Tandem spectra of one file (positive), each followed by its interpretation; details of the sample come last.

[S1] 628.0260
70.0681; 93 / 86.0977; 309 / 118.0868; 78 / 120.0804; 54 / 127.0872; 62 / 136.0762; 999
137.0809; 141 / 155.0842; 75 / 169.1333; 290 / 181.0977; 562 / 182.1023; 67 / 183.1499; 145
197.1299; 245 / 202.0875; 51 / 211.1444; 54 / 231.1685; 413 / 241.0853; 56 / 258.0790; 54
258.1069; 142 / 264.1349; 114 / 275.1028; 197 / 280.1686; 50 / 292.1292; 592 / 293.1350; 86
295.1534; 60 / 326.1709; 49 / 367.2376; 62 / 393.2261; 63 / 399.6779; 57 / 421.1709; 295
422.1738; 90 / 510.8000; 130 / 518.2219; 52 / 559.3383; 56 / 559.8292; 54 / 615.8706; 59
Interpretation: By mass alone: 136.0762 C8H10NO+, 127.0872 C6H11N2O+, 118.0868 C5H12NO2+. Possible markers: 136.0762 (tyrosine immonium). Observed at 4.9 min.

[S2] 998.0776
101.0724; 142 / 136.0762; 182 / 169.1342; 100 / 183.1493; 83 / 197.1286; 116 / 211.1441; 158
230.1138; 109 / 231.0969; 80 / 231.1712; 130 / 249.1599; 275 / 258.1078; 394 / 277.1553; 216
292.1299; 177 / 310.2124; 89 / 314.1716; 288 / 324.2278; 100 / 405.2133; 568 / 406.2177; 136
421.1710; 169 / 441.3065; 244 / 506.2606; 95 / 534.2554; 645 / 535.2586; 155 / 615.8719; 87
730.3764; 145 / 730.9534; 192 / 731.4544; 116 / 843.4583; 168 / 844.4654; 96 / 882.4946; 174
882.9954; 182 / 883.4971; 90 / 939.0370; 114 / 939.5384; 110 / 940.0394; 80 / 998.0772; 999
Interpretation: By mass alone: 169.1342 C9H17N2O+, 136.0762 C8H10NO+. Possible markers: 136.0762 (tyrosine immonium). Observed at 4.9 min.

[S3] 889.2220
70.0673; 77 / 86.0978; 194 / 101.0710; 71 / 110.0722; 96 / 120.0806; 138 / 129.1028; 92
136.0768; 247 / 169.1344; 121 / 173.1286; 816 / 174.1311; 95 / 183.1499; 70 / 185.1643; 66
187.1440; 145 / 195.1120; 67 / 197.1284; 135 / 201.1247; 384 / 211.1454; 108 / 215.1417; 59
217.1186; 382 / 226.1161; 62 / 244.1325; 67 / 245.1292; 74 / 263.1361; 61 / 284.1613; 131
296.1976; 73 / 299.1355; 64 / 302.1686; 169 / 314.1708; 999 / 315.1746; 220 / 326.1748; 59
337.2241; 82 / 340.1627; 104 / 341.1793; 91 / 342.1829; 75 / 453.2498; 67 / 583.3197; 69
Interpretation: By mass alone: 169.1344 C9H17N2O+, 129.1028 C6H13N2O+, 120.0806 C8H10N+, 101.0710 C4H9N2O+. Observed at 5.0 min.

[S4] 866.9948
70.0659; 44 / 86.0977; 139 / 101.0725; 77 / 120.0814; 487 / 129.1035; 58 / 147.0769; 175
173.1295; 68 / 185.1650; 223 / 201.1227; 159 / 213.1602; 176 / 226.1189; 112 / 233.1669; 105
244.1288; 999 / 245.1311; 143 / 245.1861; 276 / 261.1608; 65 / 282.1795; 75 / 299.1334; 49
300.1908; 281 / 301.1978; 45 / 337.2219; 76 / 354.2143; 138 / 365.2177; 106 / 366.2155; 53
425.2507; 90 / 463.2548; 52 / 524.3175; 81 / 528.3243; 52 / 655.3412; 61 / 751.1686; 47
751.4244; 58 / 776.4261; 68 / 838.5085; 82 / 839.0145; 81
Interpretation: By mass alone: 173.1295 C8H17N2O2+, 147.0769 C5H11N2O3+, 120.0814 C8H10N+. Possible markers: 120.0814 (phenylalanine immonium). Observed at 4.7 min.

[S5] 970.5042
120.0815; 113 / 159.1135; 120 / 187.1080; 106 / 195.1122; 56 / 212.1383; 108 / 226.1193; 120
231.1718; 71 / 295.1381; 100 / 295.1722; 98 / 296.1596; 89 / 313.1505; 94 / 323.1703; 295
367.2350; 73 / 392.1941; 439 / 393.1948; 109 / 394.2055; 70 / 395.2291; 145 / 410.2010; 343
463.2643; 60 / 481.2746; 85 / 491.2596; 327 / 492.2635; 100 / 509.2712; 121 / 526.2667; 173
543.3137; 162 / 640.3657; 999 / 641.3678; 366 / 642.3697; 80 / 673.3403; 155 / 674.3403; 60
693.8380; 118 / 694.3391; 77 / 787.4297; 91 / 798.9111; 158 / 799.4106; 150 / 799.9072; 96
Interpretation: By mass alone: 159.1135 C7H15N2O2+, 120.0815 C8H10N+. Observed at 4.6 min.

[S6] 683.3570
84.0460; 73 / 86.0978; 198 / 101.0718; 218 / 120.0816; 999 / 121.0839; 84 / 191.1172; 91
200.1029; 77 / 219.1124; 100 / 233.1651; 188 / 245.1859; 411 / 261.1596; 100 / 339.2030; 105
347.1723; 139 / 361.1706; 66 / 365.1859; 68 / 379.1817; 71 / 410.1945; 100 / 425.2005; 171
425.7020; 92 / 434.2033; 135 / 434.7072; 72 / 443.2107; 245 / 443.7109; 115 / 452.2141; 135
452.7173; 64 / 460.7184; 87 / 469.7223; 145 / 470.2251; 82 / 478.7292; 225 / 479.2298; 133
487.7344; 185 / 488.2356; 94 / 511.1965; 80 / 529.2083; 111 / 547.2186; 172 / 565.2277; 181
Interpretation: By mass alone: 120.0816 C8H10N+, 101.0718 C4H9N2O+. Possible markers: 120.0816 (phenylalanine immonium). Observed at 4.6 min.

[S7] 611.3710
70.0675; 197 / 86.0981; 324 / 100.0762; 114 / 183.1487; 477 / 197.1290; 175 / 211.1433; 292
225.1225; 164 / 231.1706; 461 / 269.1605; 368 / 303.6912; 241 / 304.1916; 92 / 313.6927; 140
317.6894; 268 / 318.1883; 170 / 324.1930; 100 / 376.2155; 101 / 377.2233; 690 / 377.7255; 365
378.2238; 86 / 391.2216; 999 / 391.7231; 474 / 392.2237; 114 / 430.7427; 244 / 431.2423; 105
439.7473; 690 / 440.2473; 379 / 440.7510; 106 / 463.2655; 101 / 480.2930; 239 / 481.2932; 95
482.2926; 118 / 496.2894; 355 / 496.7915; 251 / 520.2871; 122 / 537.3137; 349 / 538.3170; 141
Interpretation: By mass alone: 100.0762 C5H10NO+. Observed at 4.6 min.

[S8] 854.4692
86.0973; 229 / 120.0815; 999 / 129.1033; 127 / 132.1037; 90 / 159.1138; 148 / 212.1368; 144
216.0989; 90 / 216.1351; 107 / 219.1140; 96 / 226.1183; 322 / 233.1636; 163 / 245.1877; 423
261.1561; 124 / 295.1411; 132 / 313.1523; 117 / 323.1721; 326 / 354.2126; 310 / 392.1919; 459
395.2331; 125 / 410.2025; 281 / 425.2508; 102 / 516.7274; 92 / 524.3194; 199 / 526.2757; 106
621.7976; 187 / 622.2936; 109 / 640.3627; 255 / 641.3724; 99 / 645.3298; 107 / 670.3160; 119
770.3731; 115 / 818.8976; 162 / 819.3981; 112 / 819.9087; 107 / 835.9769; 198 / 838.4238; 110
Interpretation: By mass alone: 159.1138 C7H15N2O2+, 129.1033 C6H13N2O+, 120.0815 C8H10N+, 86.0973 C5H12N+. Possible markers: 120.0815 (phenylalanine immonium), 86.0973 (leucine or isoleucine immonium). Observed at 4.5 min.

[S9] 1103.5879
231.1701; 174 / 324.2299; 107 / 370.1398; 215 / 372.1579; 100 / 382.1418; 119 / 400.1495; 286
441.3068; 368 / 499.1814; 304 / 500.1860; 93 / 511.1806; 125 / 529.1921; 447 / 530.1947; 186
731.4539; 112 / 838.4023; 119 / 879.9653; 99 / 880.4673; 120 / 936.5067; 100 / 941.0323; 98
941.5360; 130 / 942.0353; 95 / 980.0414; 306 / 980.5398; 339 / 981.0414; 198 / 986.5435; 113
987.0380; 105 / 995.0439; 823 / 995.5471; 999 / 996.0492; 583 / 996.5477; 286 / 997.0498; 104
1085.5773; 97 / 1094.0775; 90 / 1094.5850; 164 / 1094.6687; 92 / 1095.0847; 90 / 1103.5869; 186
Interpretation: Losses from the precursor: C6H10O5 to 941.5360. Observed at 4.8 min.

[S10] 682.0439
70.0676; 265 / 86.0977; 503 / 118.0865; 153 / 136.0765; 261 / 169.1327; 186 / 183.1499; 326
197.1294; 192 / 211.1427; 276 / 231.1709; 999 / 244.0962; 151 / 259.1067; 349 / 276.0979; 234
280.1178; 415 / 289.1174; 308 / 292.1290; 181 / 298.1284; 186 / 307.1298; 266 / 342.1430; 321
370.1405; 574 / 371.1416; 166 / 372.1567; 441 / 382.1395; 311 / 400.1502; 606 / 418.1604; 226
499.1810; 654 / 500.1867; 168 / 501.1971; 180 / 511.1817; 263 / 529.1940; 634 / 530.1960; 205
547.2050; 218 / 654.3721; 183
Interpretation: By mass alone: 136.0765 C8H10NO+, 118.0865 C5H12NO2+. Possible markers: 136.0765 (tyrosine immonium). Observed at 4.8 min.

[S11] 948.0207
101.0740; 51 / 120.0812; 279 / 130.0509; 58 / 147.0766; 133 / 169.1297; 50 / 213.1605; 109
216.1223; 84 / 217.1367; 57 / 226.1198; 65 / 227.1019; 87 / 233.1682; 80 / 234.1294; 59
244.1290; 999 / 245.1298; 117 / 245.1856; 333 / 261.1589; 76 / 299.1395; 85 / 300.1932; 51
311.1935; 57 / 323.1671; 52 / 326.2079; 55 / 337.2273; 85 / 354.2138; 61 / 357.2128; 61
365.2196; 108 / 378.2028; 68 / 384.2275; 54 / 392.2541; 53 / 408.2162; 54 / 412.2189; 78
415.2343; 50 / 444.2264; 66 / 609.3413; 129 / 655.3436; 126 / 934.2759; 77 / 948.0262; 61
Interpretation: By mass alone: 147.0766 C5H11N2O3+, 130.0509 C5H8NO3+, 120.0812 C8H10N+. Possible markers: 120.0812 (phenylalanine immonium). Observed at 4.6 min.

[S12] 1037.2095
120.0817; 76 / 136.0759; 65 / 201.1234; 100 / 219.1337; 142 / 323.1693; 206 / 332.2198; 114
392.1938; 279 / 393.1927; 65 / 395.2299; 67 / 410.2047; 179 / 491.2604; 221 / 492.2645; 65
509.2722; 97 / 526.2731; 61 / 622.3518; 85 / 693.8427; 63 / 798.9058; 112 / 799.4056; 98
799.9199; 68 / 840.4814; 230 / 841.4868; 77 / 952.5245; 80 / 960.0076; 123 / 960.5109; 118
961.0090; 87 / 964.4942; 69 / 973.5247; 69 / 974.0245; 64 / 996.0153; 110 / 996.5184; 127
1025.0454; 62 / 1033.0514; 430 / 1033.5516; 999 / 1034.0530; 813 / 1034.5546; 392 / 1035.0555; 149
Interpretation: By mass alone: 136.0759 C8H10NO+, 120.0817 C8H10N+. Observed at 4.8 min.

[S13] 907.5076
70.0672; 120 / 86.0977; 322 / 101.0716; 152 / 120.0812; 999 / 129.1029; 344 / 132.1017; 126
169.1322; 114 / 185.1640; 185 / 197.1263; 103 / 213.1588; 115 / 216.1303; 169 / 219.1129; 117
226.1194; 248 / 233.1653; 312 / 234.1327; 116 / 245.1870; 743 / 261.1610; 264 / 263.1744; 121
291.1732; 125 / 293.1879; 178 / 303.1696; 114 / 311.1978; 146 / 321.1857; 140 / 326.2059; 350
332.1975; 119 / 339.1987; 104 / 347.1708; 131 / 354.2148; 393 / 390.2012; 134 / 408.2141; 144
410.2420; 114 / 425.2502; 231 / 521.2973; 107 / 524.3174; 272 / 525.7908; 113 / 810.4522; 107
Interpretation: By mass alone: 129.1029 C6H13N2O+, 120.0812 C8H10N+, 101.0716 C4H9N2O+. Possible markers: 120.0812 (phenylalanine immonium). Observed at 4.6 min.

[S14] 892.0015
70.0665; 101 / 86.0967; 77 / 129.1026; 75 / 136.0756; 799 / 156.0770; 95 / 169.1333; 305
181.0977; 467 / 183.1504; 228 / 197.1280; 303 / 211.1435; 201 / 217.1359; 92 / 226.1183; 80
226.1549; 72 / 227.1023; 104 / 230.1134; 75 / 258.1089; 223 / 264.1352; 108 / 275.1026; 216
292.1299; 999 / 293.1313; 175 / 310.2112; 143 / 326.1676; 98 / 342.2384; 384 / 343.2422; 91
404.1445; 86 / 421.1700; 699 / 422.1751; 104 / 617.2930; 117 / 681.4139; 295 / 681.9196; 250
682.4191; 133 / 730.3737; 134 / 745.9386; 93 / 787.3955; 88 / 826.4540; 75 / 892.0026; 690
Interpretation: By mass alone: 156.0770 C6H10N3O2+, 129.1026 C6H13N2O+, 86.0967 C5H12N+. Observed at 4.8 min.

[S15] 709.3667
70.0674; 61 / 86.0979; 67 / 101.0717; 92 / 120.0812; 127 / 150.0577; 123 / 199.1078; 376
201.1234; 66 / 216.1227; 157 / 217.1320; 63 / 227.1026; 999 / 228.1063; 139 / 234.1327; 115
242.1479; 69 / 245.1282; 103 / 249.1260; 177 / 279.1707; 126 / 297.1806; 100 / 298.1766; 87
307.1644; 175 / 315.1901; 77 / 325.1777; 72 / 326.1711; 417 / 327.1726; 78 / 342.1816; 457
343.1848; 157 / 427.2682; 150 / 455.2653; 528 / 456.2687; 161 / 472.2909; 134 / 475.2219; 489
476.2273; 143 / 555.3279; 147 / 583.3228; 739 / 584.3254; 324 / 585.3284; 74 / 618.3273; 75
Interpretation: By mass alone: 120.0812 C8H10N+, 101.0717 C4H9N2O+. Observed at 4.6 min.

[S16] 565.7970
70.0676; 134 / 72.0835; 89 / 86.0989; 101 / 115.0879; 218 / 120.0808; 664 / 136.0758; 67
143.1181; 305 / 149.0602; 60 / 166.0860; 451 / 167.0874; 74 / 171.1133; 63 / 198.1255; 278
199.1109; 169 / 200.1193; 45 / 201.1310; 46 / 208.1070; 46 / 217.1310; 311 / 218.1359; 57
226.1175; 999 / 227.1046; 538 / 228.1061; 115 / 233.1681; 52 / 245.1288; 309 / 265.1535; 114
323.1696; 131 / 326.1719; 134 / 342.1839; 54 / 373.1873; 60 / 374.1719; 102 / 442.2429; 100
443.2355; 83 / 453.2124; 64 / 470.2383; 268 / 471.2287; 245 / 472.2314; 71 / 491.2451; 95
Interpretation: By mass alone: 171.1133 C8H15N2O2+, 143.1181 C7H15N2O+, 136.0758 C8H10NO+, 120.0808 C8H10N+. Possible markers: 120.0808 (phenylalanine immonium). Observed at 4.7 min.

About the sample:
Source given for the study: food fermentation metagenome
Instrument: maXis
Sample metadata: material: yogurt (milk with yogurt culture); method: C18 RP-UHPLC, positive mode, Bruker maXis Impact; treatment: fermented with yogurt culture; extract: ethanol
Title: Qiime2 Metabolomics Plugin - Tutorial - Longitudinal Data
Tags: longitudinal data, yogurt fermentation
Accession: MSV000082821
